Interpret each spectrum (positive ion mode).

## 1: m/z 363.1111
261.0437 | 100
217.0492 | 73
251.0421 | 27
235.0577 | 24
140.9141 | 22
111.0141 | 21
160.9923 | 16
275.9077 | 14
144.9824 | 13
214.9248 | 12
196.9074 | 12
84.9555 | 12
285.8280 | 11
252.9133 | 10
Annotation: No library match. Formula candidates: C16H19N4O4S+ 0.30. Retention 0.2 min.

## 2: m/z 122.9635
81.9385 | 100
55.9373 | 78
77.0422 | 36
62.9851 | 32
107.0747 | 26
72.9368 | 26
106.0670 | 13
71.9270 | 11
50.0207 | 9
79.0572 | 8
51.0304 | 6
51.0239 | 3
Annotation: Reads as inorganic or metal-containing ion. Confidence 0.80. Retention 0.1 min.

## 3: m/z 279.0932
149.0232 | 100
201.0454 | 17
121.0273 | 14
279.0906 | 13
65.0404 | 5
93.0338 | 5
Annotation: The ion is C18H16OP+. Much of the strong signal is not assigned to this ion. Retention 0.1 min.

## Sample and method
Source given for the study: vinegar
MS platform: Agilent 5977B,  TripleTOF5600
This injection: material: commercial vinegar
Title: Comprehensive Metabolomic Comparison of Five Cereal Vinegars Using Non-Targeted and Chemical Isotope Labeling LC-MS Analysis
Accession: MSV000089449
